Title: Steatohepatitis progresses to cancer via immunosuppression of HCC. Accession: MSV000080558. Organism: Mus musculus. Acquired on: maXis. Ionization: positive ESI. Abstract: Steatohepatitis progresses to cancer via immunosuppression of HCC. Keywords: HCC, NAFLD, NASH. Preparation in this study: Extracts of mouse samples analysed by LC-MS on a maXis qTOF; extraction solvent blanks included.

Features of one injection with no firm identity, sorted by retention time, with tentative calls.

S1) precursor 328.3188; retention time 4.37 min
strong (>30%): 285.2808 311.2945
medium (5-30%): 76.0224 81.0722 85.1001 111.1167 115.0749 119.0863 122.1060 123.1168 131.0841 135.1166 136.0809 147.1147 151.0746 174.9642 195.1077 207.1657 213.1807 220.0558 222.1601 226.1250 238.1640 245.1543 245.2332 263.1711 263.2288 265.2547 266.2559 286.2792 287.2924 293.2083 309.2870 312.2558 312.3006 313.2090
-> Tentative composition C20H42NO2+.

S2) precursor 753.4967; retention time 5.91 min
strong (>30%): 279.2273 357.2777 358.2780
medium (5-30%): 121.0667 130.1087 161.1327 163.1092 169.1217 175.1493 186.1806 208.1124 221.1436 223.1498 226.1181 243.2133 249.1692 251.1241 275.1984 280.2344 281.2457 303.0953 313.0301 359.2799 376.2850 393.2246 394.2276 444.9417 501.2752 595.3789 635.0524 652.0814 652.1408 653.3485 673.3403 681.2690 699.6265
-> By mass alone: 161.1327 C12H17+. No formula scored well. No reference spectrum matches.

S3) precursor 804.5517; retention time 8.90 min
strong (>30%): 184.0726 [C5H15NO4P+] 804.5530 [precursor]
medium (5-30%): 75.0322 81.0719 119.0858 [C9H11+] 147.1837 185.0736 193.1214 [C12H17O2+] 209.0459 235.0031 244.9165 261.1466 [C16H21O3+] 282.1559 293.2089 [C18H29O3+] 307.2627 [C20H35O2+] 331.0934 343.1906 [C21H27O4+] 349.1674 367.1894 [C23H27O4+] 368.2024 417.3185 527.2502 571.1506 575.2632 599.5204 600.4997 604.5970 621.4803 622.5287 632.4214 [C33H63NO8P+ loss of C13H16] 641.6194 641.6610 738.2128 745.4835 746.4812 767.3605
-> Likely formula C46H78NO8P ([M+H]+, ion C46H79NO8P+). Likely class: Glycerophospholipids.

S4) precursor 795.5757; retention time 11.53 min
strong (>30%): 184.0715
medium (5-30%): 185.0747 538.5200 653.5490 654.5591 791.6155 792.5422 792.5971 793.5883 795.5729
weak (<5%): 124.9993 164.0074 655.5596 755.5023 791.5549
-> Tentative composition C45H81NO8P+. What was isolated is the M+1 isotope of that ion.

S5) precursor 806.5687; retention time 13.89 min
strong (>30%): 184.0721 [C5H15NO4P+] 806.5705 [precursor]
medium (5-30%): 86.0962 [C5H12N+] 124.9984 [C2H6O4P+] 146.9814 185.0750 624.5912 637.5178 642.6070 804.5583
weak (<5%): 166.0637 [C12H8N+] 606.5602 625.5032 643.6082 750.5138 803.2325
-> Likely the lipid PC 38:6 (C46H80NO8P, [M+H]+).

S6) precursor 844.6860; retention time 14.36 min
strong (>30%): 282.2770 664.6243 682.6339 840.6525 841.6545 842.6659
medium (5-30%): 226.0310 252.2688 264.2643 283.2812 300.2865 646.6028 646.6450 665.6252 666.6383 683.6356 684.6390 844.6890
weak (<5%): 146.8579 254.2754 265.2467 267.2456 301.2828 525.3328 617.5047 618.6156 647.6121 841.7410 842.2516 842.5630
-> Ion formula C48H94NO10+; adduct and structure open.
